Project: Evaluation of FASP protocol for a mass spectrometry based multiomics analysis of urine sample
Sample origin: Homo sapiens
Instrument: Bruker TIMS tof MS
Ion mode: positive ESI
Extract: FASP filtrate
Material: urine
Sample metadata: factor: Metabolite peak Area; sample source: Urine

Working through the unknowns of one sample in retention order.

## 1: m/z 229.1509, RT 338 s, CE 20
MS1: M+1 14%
41.038;0.27 [C3H5+]
42.035;0.25 [C2H4N+]
43.017;0.14 [C2H3O+]
43.054;0.30 [C3H7+]
44.049;1.00 [C2H6N+]
44.057;0.17
44.979;0.12
46.064;0.27 [C2H8N+]
51.022;0.10 [C4H3+]
55.052;0.22 [C4H7+]
56.019;0.13
56.048;0.21 [C3H6N+]
57.057;0.11
62.060;0.19 [C2H8NO+]
69.070;0.11 [C5H9+]
70.064;0.94 [C4H8N+]
72.080;0.16 [C4H10N+]
80.049;0.17 [C5H6N+]
86.095;0.37 [C5H12N+]
95.011;0.38 [C5H3O2+]
116.069;0.35 [C5H10NO2+]
141.097;0.13
142.087;0.15 [C7H12NO2+ (C4H9NO lost)]
143.117;0.11 [C7H15N2O+ (C4H6O2 lost)]
150.059;0.11
152.032;0.19
167.068;0.10
170.042;0.19
Result: C11H21N2O3+; most likely C11H20N2O3 as [M+H]+. No structure assigned. Class: Carboxylic acids and derivatives. A better scan would help confirm this. Estimated probability 0.87.
Possible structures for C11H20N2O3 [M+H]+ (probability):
  0.18 Leucylproline, CC(C)CC(N)C(=O)N1CCCC1C(=O)O
  0.82 not listed

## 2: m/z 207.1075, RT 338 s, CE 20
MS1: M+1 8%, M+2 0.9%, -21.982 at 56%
42.034;0.37 [C2H4N+]
53.038;0.84
55.054;0.24 [C4H7+]
56.049;0.40 [C3H6N+]
56.963;0.17
58.065;0.98 [C3H8N+]
58.079;0.20
59.074;0.15
60.080;1.00 [C3H10N+]
77.037;0.15
79.037;0.17
80.049;0.19 [C5H6N+]
103.053;0.26
105.068;0.12
107.051;0.13
118.063;0.17
119.059;0.18
122.069;0.24
131.047;0.27 [C7H8NaO+ (C2H8N2O lost)]
134.079;0.16
145.158;0.16
146.091;0.13 [C8H13NNa+ (CH3NO2 lost)]
148.110;0.16 [C8H15NNa+ (CHNO2 lost)]
148.955;0.15
149.011;0.13
149.057;0.18 [C7H10NaO2+ (C2H6N2 lost)]
149.104;0.12 [C7H14N2Na+ (C2H2O2 lost)]
160.074;0.15 [C8H11NNaO+ (CH5NO lost)]
Result: Tentatively N-[3-(2-oxopyrrolidin-1-yl)propyl]acetamide, CC(=O)NCCCN1CCCC1=O (C9H16N2O2, [M+Na]+). Another ion of the same compound would help confirm this. Estimated probability 0.57.

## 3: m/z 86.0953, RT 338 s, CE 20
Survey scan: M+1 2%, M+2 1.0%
41.038;1.00 [C3H5+ (C2H7N lost)]
42.032;0.47 [C2H4N+ (C3H8 lost)]
44.979;0.48
47.126;0.09
55.830;0.09
58.195;0.09
60.273;0.09
65.592;0.09
70.550;0.22
Result: Tentative composition C5H12N+. Possibly formed in the source. Estimated probability 0.60.

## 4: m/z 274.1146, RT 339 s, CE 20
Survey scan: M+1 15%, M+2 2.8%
43.018;0.04
55.054;0.04
56.049;0.05 [C3H6N+]
58.065;0.04
60.080;0.11 [C3H10N+]
69.069;0.05 [C5H9+]
81.042;0.02
83.059;0.06 [C4H7N2+]
84.079;0.04
85.027;0.28 [C4H5O2+]
91.053;0.09 [C7H7+]
93.042;0.02
95.059;0.05 [C5H7N2+]
110.069;1.00 [C5H8N3+]
111.073;0.07
132.069;0.02
144.099;0.02
145.048;0.05
156.074;0.61 [C6H10N3O2+]
167.118;0.02
185.125;0.03
199.094;0.04
228.110;0.21 [C13H14N3O+ (CH2O2 lost)]
229.116;0.03
231.133;0.02
246.122;0.02
256.112;0.04
274.116;0.19 [precursor]
Result: Tentatively O=C(Cc1ccccc1)NC(Cc1cnc[nH]1)C(=O)O (C14H15N3O3, [M+H]+). Class: Carboxylic acids and derivatives. Estimated probability 0.51.
Possible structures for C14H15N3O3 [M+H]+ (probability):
  0.51 O=C(Cc1ccccc1)NC(Cc1cnc[nH]1)C(=O)O
  0.49 not listed

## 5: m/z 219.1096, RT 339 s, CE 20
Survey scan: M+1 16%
45.032;0.25 [C2H5O+]
53.037;0.37 [C4H5+]
55.054;0.36 [C4H7+]
65.041;0.23
68.049;0.34 [C4H6N+]
69.069;0.26 [C5H9+]
91.052;0.40 [C7H7+]
95.012;0.29 [C5H3O2+]
100.037;0.25 [C4H6NO2+]
109.050;0.27
115.052;0.58
117.054;0.30
118.053;0.23
118.063;0.28 [C8H8N+]
130.063;0.79 [C9H8N+ (C3H7NO2 lost)]
135.080;0.27 [C9H11O+ (C3H4N2O lost)]
155.059;0.31 [C10H7N2+ (C2H8O2 lost)]
157.085;0.22
158.094;1.00 [C11H12N+ (CH3NO2 lost)]
160.098;0.46
161.104;0.22
167.079;0.33 [C8H11N2O2+ (C4H4 lost)]
173.069;0.25 [C10H9N2O+ (C2H6O lost)]
173.105;0.36 [C11H13N2+ (CH2O2 lost)]
174.110;0.29
175.119;0.94
177.100;0.46 [C10H13N2O+ (C2H2O lost)]
200.070;0.30
Result: C12H15N2O2+; most likely C12H14N2O2 as [M+H]+. No structure assigned. A better scan would help confirm this. Estimated probability 0.77.
Possible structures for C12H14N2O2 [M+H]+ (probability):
  0.14 Primidone, CCC1(c2ccccc2)C(O)=NCN=C1O
  0.86 not listed

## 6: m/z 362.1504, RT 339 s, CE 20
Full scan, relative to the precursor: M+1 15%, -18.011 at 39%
43.018;0.23 [C2H3O+]
44.050;0.31 [C2H6N+]
46.029;0.23 [CH4NO+]
60.080;0.14 [C3H10N+]
69.070;0.22 [C5H9+]
70.028;1.00 [C3H4NO+]
70.063;0.13 [C4H8N+]
74.022;0.18 [C2H4NO2+]
132.102;0.16 [C6H14NO2+]
137.077;0.12
141.066;0.13 [C6H9N2O2+]
158.043;0.42 [C6H8NO4+]
166.082;0.12 [C4H12N3O4+]
167.043;0.12 [C7H7N2O3+]
180.075;0.14 [C8H10N3O2+]
183.104;0.13
185.054;0.30 [C7H9N2O4+]
192.026;0.86
193.030;0.17
198.073;0.13
203.062;0.24
213.047;0.17
230.073;0.13
231.057;0.23
233.146;0.15 [C10H21N2O4+]
275.058;0.32
298.137;0.14 [C13H20N3O5+ (CH2O2 + H2O lost)]
318.063;0.15
Result: Tentative composition C14H24N3O8+. A better scan would help confirm this. Estimated probability 0.77.
Possible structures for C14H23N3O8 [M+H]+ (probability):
  0.13 Asp-Asp-Leu, CC(C)CC(NC(=O)C(CC(=O)O)NC(=O)C(N)CC(=O)O)C(=O)O
  0.12 Asp-Asp-Ile, CCC(C)C(NC(=O)C(CC(=O)O)NC(=O)C(N)CC(=O)O)C(=O)O
  0.75 not listed

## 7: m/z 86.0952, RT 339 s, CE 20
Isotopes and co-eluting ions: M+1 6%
40.104;0.15
41.037;0.77 [C3H5+ (C2H7N lost)]
43.817;0.15
44.013;0.55
44.048;1.00 [C2H6N+ (C3H6 lost)]
50.480;0.15
54.337;0.15
56.631;0.15
80.159;0.15
Result: Composition C5H12N+; not identified further. A better scan would help confirm this. Estimated probability 0.98.
Possible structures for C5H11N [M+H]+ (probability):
  0.23 Piperidine, C1CCNCC1
  0.05 3-methylbut-3-en-2-amine, C=C(C)C(C)N
  0.03 1-methylpyrrolidine, CN1CCCC1
  0.69 not listed

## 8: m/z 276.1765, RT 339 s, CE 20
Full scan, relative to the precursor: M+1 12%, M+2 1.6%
41.038;0.08 [C3H5+]
43.018;0.08 [C2H3O+]
44.050;0.05 [C2H6N+]
45.057;0.09
55.018;0.05 [C3H3O+]
55.053;0.29 [C4H7+]
57.032;0.12 [C3H5O+]
57.070;0.05 [C4H9+]
59.085;0.04 [C4H11+]
60.080;0.75 [C3H10N+]
61.083;0.04
69.069;0.28 [C5H9+]
83.058;0.04
85.027;1.00 [C4H5O2+]
86.030;0.03
110.069;0.09
115.072;0.07
128.069;0.03
144.100;0.09 [C7H14NO2+]
145.047;0.14 [C6H9O4+]
146.051;0.04
151.073;0.03
156.072;0.07
157.076;0.03
167.070;0.04
199.093;0.05 [C10H15O4+ (C3H11NO lost)]
217.104;0.16 [C10H17O5+ (C3H9N lost)]
276.176;0.71
Result: Probably CAR 6:0;O, C13H25NO5, as [M+H]+. Estimated probability 0.73.

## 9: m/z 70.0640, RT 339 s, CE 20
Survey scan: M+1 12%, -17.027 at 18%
43.054;0.24 [C3H7+ (HCN lost)]
53.037;0.18 [C4H5+ (NH3 lost)]
54.374;0.04
55.041;0.22
70.064;1.00 [precursor]
Result: C4H8N+; most likely C4H7N as [M+H]+. No structure assigned. Estimated probability 0.87.
Possible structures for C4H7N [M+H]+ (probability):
  0.13 2-methylcyclopropan-1-imine, CC1CC1=N
  0.08 Isobutyronitrile, CC(C)C#N
  0.04 3-methyl-1,2-dihydroazete, CC1=CNC1
  0.03 2,2-dimethylazirine, CC1(C)C=N1
  0.72 not listed

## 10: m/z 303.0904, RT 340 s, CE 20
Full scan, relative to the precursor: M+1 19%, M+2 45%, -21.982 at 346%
42.033;0.05 [C2H4N+]
43.017;1.00 [C2H3O+]
44.048;0.08 [C2H6N+]
45.055;0.05
53.063;0.05
55.017;0.08
55.053;0.23 [C4H7+]
57.033;0.50 [C3H5O+]
60.080;0.20 [C3H10N+]
61.028;0.07 [C2H5O2+]
69.070;0.12 [C5H9+]
70.064;0.07 [C4H8N+]
73.028;0.06 [C3H5O2+]
85.027;0.48
86.096;0.08 [C5H12N+]
91.054;0.05 [C7H7+]
97.063;0.05
125.020;0.07
125.059;0.30 [C7H9O2+]
129.053;0.46
141.015;0.06 [C4H6NaO4+]
143.067;0.13 [C5H12NaO3+]
144.099;0.05
171.136;0.05
225.110;0.05
227.089;0.19
241.194;0.05
303.092;0.11 [precursor]
Result: C13H16N2NaO5+; most likely C13H16N2O5 as [M+Na]+. No structure assigned. Class: Carboxylic acids and derivatives. Another ion of the same compound would help confirm this. Estimated probability 0.86.

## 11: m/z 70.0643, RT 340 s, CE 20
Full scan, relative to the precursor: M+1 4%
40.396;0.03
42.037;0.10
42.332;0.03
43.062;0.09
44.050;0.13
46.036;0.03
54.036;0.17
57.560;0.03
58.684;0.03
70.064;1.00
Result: Composition C4H8N+; not identified further. Possibly formed in the source.

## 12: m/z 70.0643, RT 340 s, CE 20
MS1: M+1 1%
41.388;0.03
42.032;0.17 [C2H4N+ (C2H4 lost)]
43.018;0.18
43.054;0.24 [C3H7+ (HCN lost)]
44.048;0.17 [C2H6N+ (C2H2 lost)]
53.038;0.15 [C4H5+ (NH3 lost)]
55.040;0.19
57.547;0.03
58.870;0.03
68.407;0.03
70.064;1.00 [precursor]
Result: Composition C4H8N+; not identified further. Possibly formed in the source. Estimated probability 0.97.

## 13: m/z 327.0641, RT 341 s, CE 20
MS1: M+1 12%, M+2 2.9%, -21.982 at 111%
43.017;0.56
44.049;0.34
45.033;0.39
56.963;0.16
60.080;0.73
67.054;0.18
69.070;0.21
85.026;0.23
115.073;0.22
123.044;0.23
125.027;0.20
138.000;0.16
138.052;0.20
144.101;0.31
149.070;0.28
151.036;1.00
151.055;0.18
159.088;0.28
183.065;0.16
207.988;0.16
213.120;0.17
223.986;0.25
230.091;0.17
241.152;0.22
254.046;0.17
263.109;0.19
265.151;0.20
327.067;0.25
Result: Tentative composition C12H16NaO9+. A better scan would help confirm this.

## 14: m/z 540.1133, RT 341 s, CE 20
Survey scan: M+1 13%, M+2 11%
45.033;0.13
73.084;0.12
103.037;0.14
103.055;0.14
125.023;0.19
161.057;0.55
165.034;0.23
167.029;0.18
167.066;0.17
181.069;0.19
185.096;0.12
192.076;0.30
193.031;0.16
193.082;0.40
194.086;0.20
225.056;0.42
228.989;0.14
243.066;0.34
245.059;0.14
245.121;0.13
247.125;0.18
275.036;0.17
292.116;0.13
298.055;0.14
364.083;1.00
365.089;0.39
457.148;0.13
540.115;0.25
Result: Losses from the precursor: C6H8O6 to 364.083. Fragments with one fitting formula: 103.037 C4H7O3+, 45.033 C2H5O+. No formula scored well. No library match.

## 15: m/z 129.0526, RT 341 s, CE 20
41.039;0.27 [C3H5+ (C3H4O3 lost)]
43.017;1.00 [C2H3O+ (C4H6O2 lost)]
44.013;0.17
51.021;0.13 [C4H3+ (C2H6O3 lost)]
55.053;0.66 [C4H7+ (C2H2O3 lost)]
57.033;0.26 [C3H5O+ (C3H4O2 lost)]
60.044;0.15
61.903;0.04
99.885;0.04
117.121;0.04
Result: Tentative composition C6H9O3+. A better scan would help confirm this. Estimated probability 0.88.

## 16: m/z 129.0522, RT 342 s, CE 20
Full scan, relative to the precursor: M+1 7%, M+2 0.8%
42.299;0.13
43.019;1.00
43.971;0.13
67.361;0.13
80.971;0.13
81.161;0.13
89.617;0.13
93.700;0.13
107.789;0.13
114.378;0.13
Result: Composition C6H9O3+; not identified further. A better scan would help confirm this. Much of the strong signal is not assigned to this ion.

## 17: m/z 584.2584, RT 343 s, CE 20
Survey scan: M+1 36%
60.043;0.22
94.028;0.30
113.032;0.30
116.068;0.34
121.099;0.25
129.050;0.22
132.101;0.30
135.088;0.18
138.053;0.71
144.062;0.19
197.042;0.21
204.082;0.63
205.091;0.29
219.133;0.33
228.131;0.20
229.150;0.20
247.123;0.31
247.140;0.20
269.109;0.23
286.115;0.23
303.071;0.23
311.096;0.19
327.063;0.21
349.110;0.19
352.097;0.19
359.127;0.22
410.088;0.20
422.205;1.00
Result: Losses from the precursor: C6H10O5 to 422.205. Fragments with one fitting formula: 116.068 C5H10NO2+, 60.043 C2H6NO+. No formula scored well. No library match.

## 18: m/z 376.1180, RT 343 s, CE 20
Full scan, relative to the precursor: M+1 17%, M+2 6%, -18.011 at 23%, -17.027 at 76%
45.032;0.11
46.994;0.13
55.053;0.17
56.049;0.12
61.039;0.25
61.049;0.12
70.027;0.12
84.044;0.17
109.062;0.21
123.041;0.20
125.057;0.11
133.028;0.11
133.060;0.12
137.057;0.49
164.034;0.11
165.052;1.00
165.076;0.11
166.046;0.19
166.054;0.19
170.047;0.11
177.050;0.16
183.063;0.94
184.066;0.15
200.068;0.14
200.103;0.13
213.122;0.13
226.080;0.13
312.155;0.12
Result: Fragments with one fitting formula: 70.027 C3H4NO+, 56.049 C3H6N+, 55.053 C4H7+, 45.032 C2H5O+. No formula scored well. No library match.

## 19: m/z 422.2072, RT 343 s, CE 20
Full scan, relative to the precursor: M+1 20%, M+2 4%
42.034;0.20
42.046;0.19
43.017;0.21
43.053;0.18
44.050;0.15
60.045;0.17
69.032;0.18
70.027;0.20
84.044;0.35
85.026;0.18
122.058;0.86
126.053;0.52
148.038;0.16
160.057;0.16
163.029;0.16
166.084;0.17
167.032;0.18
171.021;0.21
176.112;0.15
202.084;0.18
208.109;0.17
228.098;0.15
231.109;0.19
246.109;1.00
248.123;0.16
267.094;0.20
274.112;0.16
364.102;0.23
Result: Fragments with one fitting formula: 70.027 C3H4NO+, 60.045 C2H6NO+, 44.050 C2H6N+, 43.053 C3H7+, 43.017 C2H3O+, 42.034 C2H4N+. Ranked ion formulas (unconfirmed): C21H32N3O4S+ (95% of fragment height). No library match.
